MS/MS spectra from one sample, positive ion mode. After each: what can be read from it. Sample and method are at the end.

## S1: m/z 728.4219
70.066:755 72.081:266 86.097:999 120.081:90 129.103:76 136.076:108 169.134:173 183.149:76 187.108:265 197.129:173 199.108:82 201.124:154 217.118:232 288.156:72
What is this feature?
Best ion formula, uncertain: C33H58N7O11+. tR 126 s.
Peak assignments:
- 70.066 C4H8N+
- 72.081 C4H10N+
- 86.097 C5H12N+
- 120.081 C8H10N+
- 129.103 C6H13N2O+
- 136.076 C8H10NO+
- 169.134 C9H17N2O+
- 183.149 C10H19N2O+
- 187.108 C8H15N2O3+
- 197.129 C10H17N2O2+
- 199.108 C9H15N2O3+
- 201.124 C9H17N2O3+
- 217.118 C9H17N2O4+

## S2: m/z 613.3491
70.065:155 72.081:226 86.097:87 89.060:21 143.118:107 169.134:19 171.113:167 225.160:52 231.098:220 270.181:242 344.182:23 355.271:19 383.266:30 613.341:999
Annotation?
By mass alone: 171.113 C8H15N2O2+, 169.134 C9H17N2O+, 143.118 C7H15N2O+, 89.060 C4H9O2+, 86.097 C5H12N+, 72.081 C4H10N+, 70.065 C4H8N+. Often a marker: 86.097 (leucine or isoleucine immonium), 70.065 (proline immonium); isomers are possible. Candidate ion formulas, none certain: C29H54N2NaO8S+, score 0.12. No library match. tR 128 s.

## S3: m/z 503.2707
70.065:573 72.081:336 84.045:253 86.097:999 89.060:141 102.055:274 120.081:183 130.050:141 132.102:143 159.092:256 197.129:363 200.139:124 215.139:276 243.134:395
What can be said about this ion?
C22H39N4O9+; most likely C22H38N4O9 as [M+H]+. No structure assigned. tR 128 s.
Peak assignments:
- 70.065 C4H8N+
- 72.081 C4H10N+
- 84.045 C4H6NO+
- 86.097 C5H12N+
- 89.060 C4H9O2+
- 102.055 C4H8NO2+
- 120.081 C8H10N+
- 130.050 C5H8NO3+
- 132.102 C6H14NO2+
- 159.092 C10H11N2+
- 197.129 C10H17N2O2+
- 200.139 C9H18N3O2+
- 215.139 C10H19N2O3+
- 243.134 C11H19N2O4+
Possible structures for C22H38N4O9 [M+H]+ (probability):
- CC(C)CC(N)C(=O)NC(CCC(=O)O)C(=O)NC(CCC(=O)O)C(=O)NC(CC(C)C)C(=O)O 13%
- none of these 87%

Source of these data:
Source given for the study: environmental samples
MS platform: Q Exactive
Preparation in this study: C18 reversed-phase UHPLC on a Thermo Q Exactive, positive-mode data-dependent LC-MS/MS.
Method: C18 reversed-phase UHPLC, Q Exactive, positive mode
Study: EMP 500 Metabolomics
Tags: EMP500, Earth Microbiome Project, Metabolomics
